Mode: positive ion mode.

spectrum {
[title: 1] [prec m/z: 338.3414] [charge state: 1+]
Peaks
'55.0550': 22 "C4H7+"
'57.0706': 33 "C4H9+"
'67.0549': 13 "C5H7+"
'69.0705': 49 "C5H9+"
'71.0860': 19 "C5H11+"
'81.0704': 22 "C6H9+"
'83.0860': 40 "C6H11+"
'93.0704': 13 "C7H9+"
'95.0859': 19 "C7H11+"
'97.1015': 29 "C7H13+"
'111.1172': 13 "C8H15+"
'303.3037': 21
'321.3152': 27 "C22H41O+ loss of NH3"
'338.3414': 100 "precursor"
}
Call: C22H44NO+; most likely C22H43NO as [M+H]+. No structure assigned. Likely class: Fatty Acyls. Estimated probability 0.93. RT 618 s.

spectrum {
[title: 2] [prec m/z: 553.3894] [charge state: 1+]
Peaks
'263.1987': 4 "C15H28NaO2+"
'313.1802': 100 "C15H30NaO3S+"
'553.3889': 92 "precursor"
}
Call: Tentatively CCCCCCCCCCCCOC(=O)CCSCCC(=O)OCCCCCCC(O)CCCCC or a related isomer (C30H58O5S, [M+Na]+). Another ion of the same compound would help confirm this. Estimated probability 0.64. RT 610 s.

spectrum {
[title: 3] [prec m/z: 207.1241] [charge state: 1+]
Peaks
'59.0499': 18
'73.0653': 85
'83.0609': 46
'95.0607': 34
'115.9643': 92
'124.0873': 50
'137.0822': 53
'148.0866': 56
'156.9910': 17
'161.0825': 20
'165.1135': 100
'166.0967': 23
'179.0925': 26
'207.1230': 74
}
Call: Losses from the precursor: C2H4 to 179.0925, C2H2O to 165.1135, C2H6O to 161.0825. Fragments with one fitting formula: 148.0866 C8H10N3+, 124.0873 C6H10N3+, 95.0607 C5H7N2+, 83.0609 C4H7N2+, 73.0653 C4H9O+, 59.0499 C3H7O+. Formula: undetermined. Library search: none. RT 609 s.

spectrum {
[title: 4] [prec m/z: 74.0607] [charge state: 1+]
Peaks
'56.0502': 24 "C3H6N+ loss of H2O"
'57.0343': 2 "C3H5O+ loss of NH3"
'57.0706': 1
'59.0736': 1
'74.0606': 100 "precursor"
}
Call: Ion formula probably C3H8NO+. Estimated probability 0.89. RT 612 s.
Structure candidates for C3H7NO [M+H]+, most likely first: 2-aminoprop-2-en-1-ol, C=C(N)CO, p=0.15; N-Methylacetamide, CNC(C)=O, p=0.11; Propanamide, CCC(N)=O, p=0.09; 3-aminoprop-2-en-1-ol, NC=CCO, p=0.08; Aminoacetone, CC(=O)CN, p=0.07; none of these, p=0.50

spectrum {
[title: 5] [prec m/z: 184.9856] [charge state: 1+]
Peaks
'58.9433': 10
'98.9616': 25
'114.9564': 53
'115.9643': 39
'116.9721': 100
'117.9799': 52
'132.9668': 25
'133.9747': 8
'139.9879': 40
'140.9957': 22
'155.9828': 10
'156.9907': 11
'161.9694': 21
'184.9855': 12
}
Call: Likely inorganic or metal-containing ion. Estimated probability 0.80. RT 617 s.

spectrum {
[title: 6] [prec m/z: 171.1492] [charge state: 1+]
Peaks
'55.0550': 18 "C4H7+"
'59.0610': 5 "C2H7N2+"
'70.0657': 5 "C4H8N+"
'72.0450': 92 "C3H6NO+ loss of C6H13N"
'72.0814': 5 "C4H10N+ loss of C5H9NO"
'83.0860': 26 "C6H11+ loss of C3H8N2O"
'89.0714': 80 "C3H9N2O+ loss of C6H10"
'92.0498': 4 "C6H6N+ loss of C3H13NO"
'93.0582': 5
'94.0607': 4
'111.0918': 8 "C6H11N2+ loss of C3H8O"
'113.1075': 18 "C6H13N2+ loss of C3H6O"
'154.1337': 11
'171.1490': 100 "precursor"
}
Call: Tentatively 3-Cyclohexyl-1,1-dimethylurea, CN(C)C(=O)NC1CCCCC1 (C9H18N2O, [M+H]+). Estimated probability 0.66. RT 617 s.
Structure candidates for C9H18N2O [M+H]+, most likely first: 3-Cyclohexyl-1,1-dimethylurea, CN(C)C(=O)NC1CCCCC1, p=0.66; none of these, p=0.34

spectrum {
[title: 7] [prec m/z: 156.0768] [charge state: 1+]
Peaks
'56.0502': 11 "C3H6N+"
'58.0659': 17 "C3H8N+ loss of C3H2N2O2"
'69.0454': 62 "C3H5N2+ loss of C3H5NO2"
'70.0657': 16 "C4H8N+ loss of C2H2N2O2"
'72.0814': 15 "C4H10N+ loss of C2N2O2"
'97.0764': 16 "C5H9N2+ loss of CHNO2"
'98.0478': 30
'98.0968': 35
'110.0715': 100 "C5H8N3+ loss of CH2O2"
'111.0919': 15
'113.1075': 11
'139.0741': 19 "C6H9N3O+•"
'139.1228': 16
'156.0768': 65 "precursor"
}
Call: C6H10N3O2+; most likely C6H9N3O2 as [M+H]+. No structure assigned. Estimated probability 0.82. RT 609 s.
Structure candidates for C6H9N3O2 [M+H]+, most likely first: histidine, NC(Cc1c[nH]cn1)C(=O)O, p=0.43; none of these, p=0.57

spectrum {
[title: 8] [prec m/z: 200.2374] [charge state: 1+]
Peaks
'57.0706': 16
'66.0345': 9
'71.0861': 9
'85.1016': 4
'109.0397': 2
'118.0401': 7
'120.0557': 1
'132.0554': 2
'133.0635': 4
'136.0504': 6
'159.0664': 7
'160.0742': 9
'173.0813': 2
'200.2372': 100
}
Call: Ion formula C13H30N+; adduct and structure open. RT 619 s.

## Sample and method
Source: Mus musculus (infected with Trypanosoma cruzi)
Instrument: Q Exactive
Material: blood plasma
Treatment: carnitine
Extract: methanol (100%)
Health: acute Chagas disease
Method: polar C18, positive mode, Q Exactive
Latitude and longitude as deposited: 35.19 N, 97.44 W
Study: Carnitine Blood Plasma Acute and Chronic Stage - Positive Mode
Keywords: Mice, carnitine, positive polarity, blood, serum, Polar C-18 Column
